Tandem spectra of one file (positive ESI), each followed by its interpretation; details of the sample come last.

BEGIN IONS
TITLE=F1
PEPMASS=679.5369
86.098 553 C5H12N+
227.175 304 C12H23N2O2+
245.186 965 C12H25N2O3+
358.268 420 C18H36N3O4+
407.366 999 C25H47N2O2+
435.360 698 C26H47N2O3+
566.449 894 C32H60N3O5+
643.618 823
661.625 496
662.558 314
END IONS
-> Ion C38H71N4O6+, likely [M+H]+ of C38H70N4O6; structure open. A better scan would help confirm this. (p = 0.73). Retention time: 9.7 min.

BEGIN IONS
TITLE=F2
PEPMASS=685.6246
355.298 109
384.328 349 C26H42NO+
386.341 490 C26H44NO+
401.359 180
403.369 203 C26H47N2O+
421.374 47
667.611 999 C44H79N2O2+
668.497 50
685.621 222 precursor
END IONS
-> Ion C44H81N2O3+, likely [M+H]+ of C44H80N2O3; structure open. Likely class: Fatty Acyls. (p = 0.87). Retention time: 9.7 min.
Chance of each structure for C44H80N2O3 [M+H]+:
- 16% CCCCCCCCCCCCCCCCCC(=O)NCc1cccc(CNC(=O)CCCCCCCCCCC(O)CCCCCC)c1
- 3% CCCCCCCCCCCCCCCCCC(=O)NCc1cccc(CNC(=O)CCCCCCCCCCCCCCCCCO)c1 (in silico)
- 81% none of these

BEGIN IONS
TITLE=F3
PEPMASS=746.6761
384.328 354 C26H42NO+
401.353 303 C26H45N2O+
665.598 999 C44H77N2O2+
666.605 49
683.605 231 C44H79N2O3+
693.624 61 C46H81N2O2+
701.621 409 C44H81N2O4+
746.679 66 precursor
END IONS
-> Best ion formula, uncertain: C46H88N3O4+. This ion alone may not settle the call. (p = 0.51). Retention time: 9.7 min.

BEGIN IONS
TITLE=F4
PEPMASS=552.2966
107.050 158 C7H7O+
121.064 111 C8H9O+
133.064 334 C9H9O+
145.064 162 C10H9O+
147.081 89 C10H11O+
163.074 388 C10H11O2+
298.343 104
325.142 132 C20H21O4+
550.629 999
552.296 337 precursor
END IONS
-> Best ion formula, uncertain: C32H42NO7+. A better scan would help confirm this. (p = 0.79). Retention time: 9.7 min.

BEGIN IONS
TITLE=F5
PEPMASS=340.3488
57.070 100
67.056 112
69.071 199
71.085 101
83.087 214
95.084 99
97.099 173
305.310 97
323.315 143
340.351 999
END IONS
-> Composition C22H44NO+; not identified further. The selected precursor is its M+2 isotope peak. Retention time: 9.8 min.

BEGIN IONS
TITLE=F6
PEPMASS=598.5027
309.243 135 C19H33O3+
311.258 270 C19H35O3+
471.430 48
489.421 70 C28H57O6+
545.454 999 C35H61O4+
563.456 511
580.535 51
END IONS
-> Ion C35H68NO6+, likely [M+NH4]+ of C35H64O6; structure open. (p = 0.80). Retention time: 9.7 min.

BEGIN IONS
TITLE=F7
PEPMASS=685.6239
105.071 52 C8H9+
355.301 53 C25H39O+
384.327 242 C26H42NO+
386.342 434 C26H44NO+
401.353 167 C26H45N2O+
403.367 181 C26H47N2O+
649.626 64
667.610 999 C44H79N2O2+
END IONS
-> Ion C44H81N2O3+, likely [M+H]+ of C44H80N2O3; structure open. Likely class: Fatty Acyls. (p = 0.87). Retention time: 9.7 min.
Chance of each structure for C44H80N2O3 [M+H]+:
- 16% CCCCCCCCCCCCCCCCCC(=O)NCc1cccc(CNC(=O)CCCCCCCCCCC(O)CCCCCC)c1
- 3% CCCCCCCCCCCCCCCCCC(=O)NCc1cccc(CNC(=O)CCCCCCCCCCCCCCCCCO)c1 (in silico)
- 81% none of these

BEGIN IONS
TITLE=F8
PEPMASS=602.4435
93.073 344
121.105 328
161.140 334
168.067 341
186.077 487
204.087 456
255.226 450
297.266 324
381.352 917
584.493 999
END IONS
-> By mass alone: 161.140 C6H17N4O+. No confident formula. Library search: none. Retention time: 9.6 min.

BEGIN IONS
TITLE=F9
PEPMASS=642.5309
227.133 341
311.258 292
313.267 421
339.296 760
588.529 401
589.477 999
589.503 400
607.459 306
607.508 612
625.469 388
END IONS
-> No confident formula. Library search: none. Retention time: 9.7 min.

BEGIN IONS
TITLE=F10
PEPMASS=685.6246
105.070 57 C8H9+
384.328 257 C26H42NO+
386.342 600 C26H44NO+
401.353 149 C26H45N2O+
403.372 192 C26H47N2O+
667.611 999 C44H79N2O2+
685.632 165 precursor
END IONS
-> Ion C44H81N2O3+, likely [M+H]+ of C44H80N2O3; structure open. Likely class: Fatty Acyls. (p = 0.84). Retention time: 9.6 min.
Chance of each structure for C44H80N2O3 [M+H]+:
- 21% CCCCCCCCCCCCCCCCCC(=O)NCc1cccc(CNC(=O)CCCCCCCCCCC(O)CCCCCC)c1
- 14% CCCCCCCCCCCCCCCCCC(=O)NCc1cccc(CNC(=O)CCCCCCCCCCCCCCCCCO)c1 (in silico)
- 65% none of these

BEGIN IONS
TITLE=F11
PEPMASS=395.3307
81.072 197 C6H9+
95.086 239 C7H11+
109.102 153 C8H13+
121.065 999 C8H9O+
121.101 95 C9H13+
135.118 112 C10H15+
147.082 135 C10H11O+
163.148 115 C12H19+
173.095 90
395.330 142 precursor
END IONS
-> Ion C28H43O+, likely [M+H]+ of C28H42O; structure open. Likely class: Steroids and steroid derivatives. (p = 0.75). Retention time: 9.8 min.
Chance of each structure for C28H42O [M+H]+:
- 18% 24-methylenecholesta-1,4-dien-3-one, C=C(CCC(C)C1CCC2C3CCC4=CC(=O)C=CC4(C)C3CCC12C)C(C)C
- 82% none of these

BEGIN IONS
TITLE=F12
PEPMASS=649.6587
303.306 57 C22H39+
312.326 999 C20H42NO+
321.317 106 C22H41O+
338.342 393 C22H44NO+
END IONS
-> Best ion formula, uncertain: C42H85N2O2+. (p = 0.62). Retention time: 9.8 min.

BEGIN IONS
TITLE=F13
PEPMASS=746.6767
384.326 386
401.353 325 C26H45N2O+
412.356 46 C23H46N3O3+
665.596 999 C44H77N2O2+
683.605 232 C44H79N2O3+
693.622 141
701.618 567 C44H81N2O4+
711.640 54 C46H83N2O3+
723.600 616
729.644 59
END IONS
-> Best ion formula, uncertain: C46H88N3O4+. This ion alone may not settle the call. (p = 0.52). Retention time: 9.6 min.

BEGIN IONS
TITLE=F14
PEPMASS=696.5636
86.098 156 C5H12N+
227.175 128 C12H23N2O2+
245.185 410 C12H25N2O3+
358.267 147
435.355 369
453.373 94 C26H49N2O4+
566.443 189 C33H60NO6+
661.514 148
678.624 112
679.524 999
END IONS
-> Ion C38H74N5O6+, likely [M+NH4]+ of C38H70N4O6; structure open. A better scan would help confirm this. (p = 0.90). Retention time: 9.7 min.

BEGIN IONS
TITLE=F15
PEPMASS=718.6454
355.301 42 C25H39O+
384.327 376 C26H42NO+
401.354 329 C26H45N2O+
665.597 999 C44H77N2O2+
666.599 58
683.606 241 C44H79N2O3+
701.618 446 C44H81N2O4+
END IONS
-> Ion C44H84N3O4+, likely [M+NH4]+ of C44H80N2O4; structure open. (p = 0.72). Retention time: 9.6 min.
Chance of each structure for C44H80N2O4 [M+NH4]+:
- 30% CCCCCCC(O)CCCCCCCCCCC(=O)NCc1cccc(CNC(=O)CCCCCCCCCCC(O)CCCCCC)c1
- 8% CCCCCCC(O)CCCCCCCCCCC(=O)NCc1ccc(CNC(=O)CCCCCCCCCCC(O)CCCCCC)cc1
- 62% none of these

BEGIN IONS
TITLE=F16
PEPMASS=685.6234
105.069 57 C8H9+
355.304 83 C25H39O+
364.362 82
381.384 339 C24H49N2O+
384.321 132
386.341 488 C26H44NO+
401.353 245 C26H45N2O+
403.369 139 C26H47N2O+
645.619 191 C43H81O3+
667.610 999 C44H79N2O2+
END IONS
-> Ion C44H81N2O3+, likely [M+H]+ of C44H80N2O3; structure open. Likely class: Fatty Acyls. (p = 0.85). Retention time: 9.6 min.
Chance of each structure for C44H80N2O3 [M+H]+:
- 16% CCCCCCCCCCCCCCCCCC(=O)NCc1cccc(CNC(=O)CCCCCCCCCCC(O)CCCCCC)c1
- 3% CCCCCCCCCCCCCCCCCC(=O)NCc1cccc(CNC(=O)CCCCCCCCCCCCCCCCCO)c1 (in silico)
- 81% none of these

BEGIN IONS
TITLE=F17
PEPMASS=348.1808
91.054 118 C7H7+
105.070 641 C8H9+
107.051 497
119.088 88
121.063 129
133.065 999 C9H9O+
145.063 299
163.076 363 C10H11O2+
181.083 245
207.102 105 C12H15O3+
END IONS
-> Ion C19H26NO5+, likely [M+NH4]+ of C19H22O5; structure open. (p = 0.73). Retention time: 9.7 min.
Chance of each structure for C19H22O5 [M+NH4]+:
- 18% OCC(O)COc1ccc(Cc2ccc(OCC3CO3)cc2)cc1
- 6% OCC(O)COc1ccccc1Cc1ccccc1OCC1CO1
- 5% OCC(O)COc1ccccc1Cc1ccc(OCC2CO2)cc1
- 71% none of these

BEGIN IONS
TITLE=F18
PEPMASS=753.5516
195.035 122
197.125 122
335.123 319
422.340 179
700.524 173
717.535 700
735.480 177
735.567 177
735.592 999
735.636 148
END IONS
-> Neutral losses: 2 H2O to 717.535. No confident formula. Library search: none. Retention time: 9.7 min.

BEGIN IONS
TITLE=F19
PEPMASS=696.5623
86.098 167 C5H12N+
213.160 64 C11H21N2O2+
231.170 392 C11H23N2O3+
421.381 219 C26H49N2O2+
449.372 421
467.387 101 C27H51N2O4+
566.451 213 C32H60N3O5+
580.462 72
651.545 94 C37H71N4O5+
679.535 999 C38H71N4O6+
END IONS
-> Ion C38H74N5O6+, likely [M+NH4]+ of C38H70N4O6; structure open. (p = 0.88). Retention time: 9.8 min.

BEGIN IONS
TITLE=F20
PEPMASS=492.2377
105.071 202 C8H9+
107.050 221 C7H7O+
121.066 189 C8H9O+
133.065 371 C9H9O+
145.066 207 C10H9O+
159.081 180 C11H11O+
163.076 495 C10H11O2+
171.081 118 C12H11O+
457.199 108 C29H29O5+
492.240 999 precursor
END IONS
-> Ion C29H34NO6+, likely [M+NH4]+ of C29H30O6; structure open. (p = 0.94). Retention time: 9.6 min.
Chance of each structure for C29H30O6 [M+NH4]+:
- 9% c1ccc(OCC2CO2)c(Cc2cccc(Cc3ccccc3OCC3CO3)c2OCC2CO2)c1
- 6% CC(c1ccc(OCC2CO2)cc1)(c1ccc(OCC2CO2)cc1)c1ccc(OCC2CO2)cc1
- 4% c1cc(OCC2CO2)ccc1Cc1ccc(Cc2ccc(OCC3CO3)cc2)c(OCC2CO2)c1
- 81% none of these

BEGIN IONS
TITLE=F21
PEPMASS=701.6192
355.300 102 C25H39O+
367.302 40 C26H39O+
384.327 540 C26H42NO+
401.353 487 C26H45N2O+
665.596 999 C44H77N2O2+
666.607 50
683.607 244 C44H79N2O3+
701.618 332 precursor
END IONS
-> [M+H]+ of C44H80N2O4; a weak lead is CCCCCCC(O)CCCCCCCCCCC(=O)NCc1cccc(CNC(=O)CCCCCCCCCCC(O)CCCCCC)c1 or something close to it. Likely class: Fatty Acyls. (p = 0.55). Retention time: 9.7 min.
Chance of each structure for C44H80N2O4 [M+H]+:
- 55% CCCCCCC(O)CCCCCCCCCCC(=O)NCc1cccc(CNC(=O)CCCCCCCCCCC(O)CCCCCC)c1
- 5% CCCCCCC(O)CCCCCCCCCCC(=O)NCc1ccc(CNC(=O)CCCCCCCCCCC(O)CCCCCC)cc1
- 40% none of these

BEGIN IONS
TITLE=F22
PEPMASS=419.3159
43.059 54
57.073 91
71.087 427 C5H11+
85.102 301 C6H13+
121.028 43 C7H5O2+
127.148 122 C9H19+
149.024 999 C8H5O3+
275.176 44
401.323 92
402.224 105
END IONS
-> [M+H]+ of C26H42O4; probably Diisononyl phthalate, CC(C)CCCCCCOC(=O)c1ccccc1C(=O)OCCCCCCC(C)C or a near isomer. Likely class: Benzene and substituted derivatives. (p = 0.73). Retention time: 9.6 min.
Chance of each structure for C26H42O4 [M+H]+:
- 73% Diisononyl phthalate, CC(C)CCCCCCOC(=O)c1ccccc1C(=O)OCCCCCCC(C)C
- 8% Bis(3,5,5-trimethylhexyl) phthalate, CC(CCOC(=O)c1ccccc1C(=O)OCCC(C)CC(C)(C)C)CC(C)(C)C
- 19% none of these

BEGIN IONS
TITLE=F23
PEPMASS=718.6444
355.302 47 C25H39O+
384.327 404 C26H42NO+
401.355 336 C26H45N2O+
665.599 999 C44H77N2O2+
683.611 231 C44H79N2O3+
701.619 450 C44H81N2O4+
END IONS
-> Ion C44H84N3O4+, likely [M+NH4]+ of C44H80N2O4; structure open. (p = 0.72). Retention time: 9.6 min.
Chance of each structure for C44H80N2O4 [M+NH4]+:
- 30% CCCCCCC(O)CCCCCCCCCCC(=O)NCc1cccc(CNC(=O)CCCCCCCCCCC(O)CCCCCC)c1
- 8% CCCCCCC(O)CCCCCCCCCCC(=O)NCc1ccc(CNC(=O)CCCCCCCCCCC(O)CCCCCC)cc1
- 62% none of these

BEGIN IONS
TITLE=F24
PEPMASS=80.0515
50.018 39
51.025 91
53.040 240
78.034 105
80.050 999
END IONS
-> Composition C5H6N+; not identified further. Retention time: 9.6 min.

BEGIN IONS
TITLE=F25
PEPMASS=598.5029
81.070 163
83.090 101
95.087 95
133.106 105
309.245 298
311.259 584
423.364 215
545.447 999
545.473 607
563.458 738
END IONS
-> Best ion formula, uncertain: C35H68NO6+. Retention time: 9.7 min.

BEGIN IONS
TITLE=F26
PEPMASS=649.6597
303.307 89 C22H39+
312.326 999 C20H42NO+
321.317 136 C22H41O+
338.343 532 C22H44NO+
END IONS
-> Best ion formula, uncertain: C42H85N2O2+. (p = 0.62). Retention time: 9.8 min.

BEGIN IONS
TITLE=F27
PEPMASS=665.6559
364.356 109 C24H46NO+
381.383 210 C24H49N2O+
383.403 261 C24H51N2O+
384.323 382
401.356 166
449.384 87
630.476 132
647.643 999 C42H83N2O2+
647.692 91
665.651 189 precursor
END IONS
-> Ion C42H85N2O3+, likely [M+H]+ of C42H84N2O3; structure open. Likely class: Fatty Acyls. A better scan would help confirm this. (p = 0.92). Retention time: 9.6 min.
Chance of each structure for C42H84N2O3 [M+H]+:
- 15% CCCCCCCCCCCCCCCCCC(=O)NCCCCCCNC(=O)CCCCCCCCCCC(O)CCCCCC (in silico)
- 3% CCCCCCCCCCCCCCCCCC(=O)NCCCCCCNC(=O)CC(O)CCCCCCCCCCCCCCC (in silico)
- 82% none of these

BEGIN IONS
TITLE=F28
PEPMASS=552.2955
105.071 206 C8H9+
107.051 403 C7H7O+
121.064 237 C8H9O+
133.065 488 C9H9O+
145.065 427 C10H9O+
147.079 249
163.077 999 C10H11O2+
207.098 216
325.141 390
552.295 564 precursor
END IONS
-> Best ion formula, uncertain: C32H42NO7+. A better scan would help confirm this. (p = 0.79). Retention time: 9.6 min.

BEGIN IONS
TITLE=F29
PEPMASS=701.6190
355.301 97 C25H39O+
367.300 45 C26H39O+
384.326 619 C26H42NO+
385.330 48
401.352 559 C26H45N2O+
665.595 999 C44H77N2O2+
666.608 69
683.606 285 C44H79N2O3+
701.617 363 precursor
END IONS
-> [M+H]+ of C44H80N2O4; a weak lead is CCCCCCC(O)CCCCCCCCCCC(=O)NCc1cccc(CNC(=O)CCCCCCCCCCC(O)CCCCCC)c1 or something close to it. Likely class: Fatty Acyls. (p = 0.55). Retention time: 9.6 min.
Chance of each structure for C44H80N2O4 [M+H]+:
- 55% CCCCCCC(O)CCCCCCCCCCC(=O)NCc1cccc(CNC(=O)CCCCCCCCCCC(O)CCCCCC)c1
- 5% CCCCCCC(O)CCCCCCCCCCC(=O)NCc1ccc(CNC(=O)CCCCCCCCCCC(O)CCCCCC)cc1
- 40% none of these

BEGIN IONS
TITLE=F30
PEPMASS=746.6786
384.327 384 C26H42NO+
401.353 349 C26H45N2O+
412.358 50 C23H46N3O3+
665.596 999 C44H77N2O2+
683.605 157 C44H79N2O3+
683.635 40
693.628 242 C46H81N2O2+
701.622 551 C44H81N2O4+
723.600 577
746.669 80
END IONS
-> Best ion formula, uncertain: C46H88N3O4+. This ion alone may not settle the call. (p = 0.67). Retention time: 9.6 min.

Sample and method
Source given for the study: unidentified soil organisms
MS platform: TripleTOF 5600
Sample: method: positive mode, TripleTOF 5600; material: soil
Project: Nitrogen deposition soil samples
Tags: untargeted soil metabolomics
Repository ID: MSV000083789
